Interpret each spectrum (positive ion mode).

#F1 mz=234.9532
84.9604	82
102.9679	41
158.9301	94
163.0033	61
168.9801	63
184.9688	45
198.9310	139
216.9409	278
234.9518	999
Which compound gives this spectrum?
Reads as inorganic or metal-containing ion. Elutes at 0.1 min.

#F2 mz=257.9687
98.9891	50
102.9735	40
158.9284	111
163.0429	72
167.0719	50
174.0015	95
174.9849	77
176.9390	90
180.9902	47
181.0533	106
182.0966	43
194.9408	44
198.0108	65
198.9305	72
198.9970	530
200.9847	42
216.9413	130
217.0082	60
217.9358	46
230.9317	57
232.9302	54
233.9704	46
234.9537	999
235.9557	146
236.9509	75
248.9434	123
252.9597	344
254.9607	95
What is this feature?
Reads as inorganic or metal-containing ion. Elutes at 0.1 min.

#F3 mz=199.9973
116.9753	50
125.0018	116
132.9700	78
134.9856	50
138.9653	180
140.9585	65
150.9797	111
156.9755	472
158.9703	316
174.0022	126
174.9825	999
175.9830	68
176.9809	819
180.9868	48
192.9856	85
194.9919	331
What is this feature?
Reads as inorganic or metal-containing ion. Elutes at 0.1 min.

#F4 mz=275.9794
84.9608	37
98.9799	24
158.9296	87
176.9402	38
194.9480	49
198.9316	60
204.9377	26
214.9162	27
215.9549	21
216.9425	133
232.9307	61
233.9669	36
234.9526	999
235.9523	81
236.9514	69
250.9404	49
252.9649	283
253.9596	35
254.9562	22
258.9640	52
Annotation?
Reads as inorganic or metal-containing ion. Elutes at 0.2 min.

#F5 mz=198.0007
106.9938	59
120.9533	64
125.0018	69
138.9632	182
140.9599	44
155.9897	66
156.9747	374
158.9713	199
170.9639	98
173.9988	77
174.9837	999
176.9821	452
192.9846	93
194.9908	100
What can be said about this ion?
Reads as inorganic or metal-containing ion. Elutes at 0.2 min.

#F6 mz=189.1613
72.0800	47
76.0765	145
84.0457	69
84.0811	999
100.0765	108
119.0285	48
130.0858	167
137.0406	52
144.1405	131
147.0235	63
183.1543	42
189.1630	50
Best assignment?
Composition C9H21N2O2+; not identified further. This scan alone may not settle the call. Elutes at 0.2 min.
Annotated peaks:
- 130.0858 = C6H12NO2+ (loss of C3H9N)
- 100.0765 = C5H10NO+ (loss of C4H11NO)
- 84.0811 = C5H10N+
- 76.0765 = C3H10NO+

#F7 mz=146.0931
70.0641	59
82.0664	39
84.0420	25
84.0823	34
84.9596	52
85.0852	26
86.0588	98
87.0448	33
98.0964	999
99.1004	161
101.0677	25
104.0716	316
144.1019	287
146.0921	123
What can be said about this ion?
Composition C5H12N3O2+; not identified further. This scan alone may not settle the call. Some main peaks are unassigned, so the spectrum may be mixed. Elutes at 0.3 min.

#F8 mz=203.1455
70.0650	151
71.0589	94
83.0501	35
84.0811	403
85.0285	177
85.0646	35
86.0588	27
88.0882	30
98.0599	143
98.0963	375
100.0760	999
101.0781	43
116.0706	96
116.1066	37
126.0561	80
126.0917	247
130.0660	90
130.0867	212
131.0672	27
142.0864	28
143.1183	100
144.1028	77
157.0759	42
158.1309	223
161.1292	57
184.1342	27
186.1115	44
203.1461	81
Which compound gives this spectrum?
Unassigned. Elutes at 0.3 min.

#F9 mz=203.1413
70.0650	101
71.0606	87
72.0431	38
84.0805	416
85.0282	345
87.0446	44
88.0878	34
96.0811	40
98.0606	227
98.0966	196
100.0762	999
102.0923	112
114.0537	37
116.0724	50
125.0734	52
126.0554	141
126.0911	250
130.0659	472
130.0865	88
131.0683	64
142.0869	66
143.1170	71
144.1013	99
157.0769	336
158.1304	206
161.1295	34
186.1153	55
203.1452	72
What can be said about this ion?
Ion C9H19N2O3+, likely [M+H]+ of C9H18N2O3; structure open. Elutes at 0.4 min.
Annotated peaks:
- 142.0869 = C7H12NO2+ (loss of C2H7NO)
- 130.0865 = C6H12NO2+ (loss of C3H7NO)
- 126.0911 = C7H12NO+ (loss of C2H7NO2)
- 126.0554 = C6H8NO2+ (loss of C3H11NO)
- 102.0923 = C5H12NO+
- 100.0762 = C5H10NO+
- 98.0966 = C6H12N+
- 98.0606 = C5H8NO+
- 87.0446 = C4H7O2+
- 85.0282 = C4H5O2+
- 84.0805 = C5H10N+
- 71.0606 = C3H7N2+
- 70.0650 = C4H8N+

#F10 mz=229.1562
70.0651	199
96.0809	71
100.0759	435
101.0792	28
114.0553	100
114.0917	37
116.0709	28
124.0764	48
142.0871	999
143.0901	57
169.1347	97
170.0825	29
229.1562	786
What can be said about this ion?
Tentatively Tmap, CC(C(=O)N1CCCC1C(=O)[O-])[N+](C)(C)C (C11H21N2O3, [M]+). Likely class: Carboxylic acids and derivatives. Elutes at 0.4 min.
Chance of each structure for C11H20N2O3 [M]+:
- Tmap, CC(C(=O)N1CCCC1C(=O)[O-])[N+](C)(C)C: 0.67
- something else: 0.33
Annotated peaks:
- 229.1562 = C11H21N2O3+ (precursor)
- 169.1347 = C9H17N2O+ (loss of C2H4O2)
- 142.0871 = C7H12NO2+ (loss of C4H9NO)
- 124.0764 = C7H10NO+
- 114.0553 = C5H8NO2+
- 100.0759 = C5H10NO+
- 96.0809 = C6H10N+
- 70.0651 = C4H8N+

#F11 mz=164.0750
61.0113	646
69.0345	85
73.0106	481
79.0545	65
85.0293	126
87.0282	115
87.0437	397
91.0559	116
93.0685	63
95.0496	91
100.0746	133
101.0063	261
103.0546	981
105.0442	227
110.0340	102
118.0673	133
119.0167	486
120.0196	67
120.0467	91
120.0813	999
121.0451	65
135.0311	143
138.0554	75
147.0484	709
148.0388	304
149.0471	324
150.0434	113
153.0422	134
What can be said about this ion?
Best ion formula, uncertain: C6H14NO2S+. The call may need more than this one scan. Elutes at 0.4 min.

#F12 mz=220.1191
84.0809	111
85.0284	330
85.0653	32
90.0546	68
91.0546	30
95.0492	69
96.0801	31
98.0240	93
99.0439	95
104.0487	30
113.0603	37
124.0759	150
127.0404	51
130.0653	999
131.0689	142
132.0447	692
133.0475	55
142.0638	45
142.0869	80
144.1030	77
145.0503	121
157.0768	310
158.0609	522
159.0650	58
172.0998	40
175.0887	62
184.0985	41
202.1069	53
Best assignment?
Likely pantothenic acid, CC(C)(CO)C(O)C(=O)NCCC(=O)O or a close isomer (C9H17NO5, [M+H]+). Elutes at 0.4 min.
Chance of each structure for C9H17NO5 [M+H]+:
- pantothenic acid, CC(C)(CO)C(O)C(=O)NCCC(=O)O: 0.45
- something else: 0.55
Annotated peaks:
- 145.0503 = C6H9O4+ (loss of C3H9NO)
- 144.1030 = C7H14NO2+ (loss of C2H4O3)
- 142.0869 = C7H12NO2+ (loss of C2H6O3)
- 132.0447 = C8H6NO+ (loss of CH12O4)
- 130.0653 = C9H8N+ (loss of H10O5)
- 124.0759 = C7H10NO+ (loss of C2H8O4)
- 99.0439 = C5H7O2+
- 98.0240 = C4H4NO2+
- 95.0492 = C6H7O+
- 90.0546 = C3H8NO2+
- 85.0284 = C4H5O2+
- 84.0809 = C5H10N+

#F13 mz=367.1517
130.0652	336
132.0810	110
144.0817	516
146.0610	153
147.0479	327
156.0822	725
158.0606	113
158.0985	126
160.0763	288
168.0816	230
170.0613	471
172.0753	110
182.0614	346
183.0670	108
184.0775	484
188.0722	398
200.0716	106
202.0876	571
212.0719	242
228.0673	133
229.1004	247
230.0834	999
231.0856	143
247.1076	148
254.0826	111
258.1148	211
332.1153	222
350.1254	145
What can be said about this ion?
Tentatively Tryptophan 2-C-mannoside, NC(Cc1c(C2OC(CO)C(O)C(O)C2O)[nH]c2ccccc12)C(=O)O or a related isomer (C17H22N2O7, [M+H]+). Elutes at 0.5 min.
Chance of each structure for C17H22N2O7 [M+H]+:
- Tryptophan 2-C-mannoside, NC(Cc1c(C2OC(CO)C(O)C(O)C2O)[nH]c2ccccc12)C(=O)O: 0.46
- O=C(O)C1Cc2c([nH]c3ccccc23)C(C(O)C(O)C(O)C(O)CO)N1: 0.08
- 1-beta-D-Glucopyranosyl-L-tryptophan, NC(Cc1cn(C2OC(CO)C(O)C(O)C2O)c2ccccc12)C(=O)O: 0.08
- something else: 0.38
Annotated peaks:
- 350.1254 = C17H20NO7+ (loss of NH3)
- 332.1153 = C17H18NO6+ (loss of H2O + NH3)
- 254.0826 = C15H12NO3+
- 247.1076 = C13H15N2O3+
- 230.0834 = C16H10N2+•
- 202.0876 = C12H12NO2+
- 200.0716 = C12H10NO2+
- 188.0722 = C11H10NO2+
- 182.0614 = C12H8NO+
- 172.0753 = C11H10NO+
- 170.0613 = C11H8NO+
- 168.0816 = C12H10N+
- 160.0763 = C10H10NO+
- 158.0606 = C10H8NO+
- 156.0822 = C11H10N+
- 146.0610 = C9H8NO+
- 144.0817 = C10H10N+
- 132.0810 = C9H10N+
- 130.0652 = C9H8N+

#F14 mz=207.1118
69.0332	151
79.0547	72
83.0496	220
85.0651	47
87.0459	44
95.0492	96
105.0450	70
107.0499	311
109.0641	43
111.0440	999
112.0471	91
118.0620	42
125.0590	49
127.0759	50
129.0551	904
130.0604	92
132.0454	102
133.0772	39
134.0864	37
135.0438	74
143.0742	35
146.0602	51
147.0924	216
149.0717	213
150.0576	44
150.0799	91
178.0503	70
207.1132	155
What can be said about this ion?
Ion C11H15N2O2+, likely [M+H]+ of C11H14N2O2; structure open. Elutes at 0.7 min.
Annotated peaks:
- 207.1132 = C11H15N2O2+ (precursor)
- 149.0717 = C8H9N2O+ (loss of C3H6O)
- 147.0924 = C9H11N2+ (loss of C2H4O2)
- 146.0602 = C9H8NO+ (loss of C2H7NO)
- 135.0438 = C8H7O2+ (loss of C3H8N2)
- 132.0454 = C8H6NO+ (loss of C3H9NO)
- 127.0759 = C7H11O2+ (loss of C4H4N2)
- 111.0440 = C6H7O2+ (loss of C5H8N2)
- 107.0499 = C7H7O+
- 105.0450 = C6H5N2+
- 95.0492 = C6H7O+
- 85.0651 = C5H9O+
- 83.0496 = C5H7O+
- 79.0547 = C6H7+
- 69.0332 = C4H5O+

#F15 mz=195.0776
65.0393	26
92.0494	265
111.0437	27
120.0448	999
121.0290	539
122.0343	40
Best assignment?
[M+H]+ of C9H10N2O3, probably 4-Aminohippuric acid, Nc1ccc(C(=O)NCC(=O)O)cc1. Likely class: Benzene and substituted derivatives. Elutes at 0.7 min.
Chance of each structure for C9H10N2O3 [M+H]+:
- 4-Aminohippuric acid, Nc1ccc(C(=O)NCC(=O)O)cc1: 0.81
- something else: 0.19
Annotated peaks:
- 121.0290 = C7H5O2+ (loss of C2H6N2O)
- 120.0448 = C7H6NO+ (loss of C2H5NO2)
- 92.0494 = C6H6N+

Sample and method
Organism or sample type: Homo sapiens
Instrument: impact
Material: Urine
Clinical group: type 1 diabetes
Method: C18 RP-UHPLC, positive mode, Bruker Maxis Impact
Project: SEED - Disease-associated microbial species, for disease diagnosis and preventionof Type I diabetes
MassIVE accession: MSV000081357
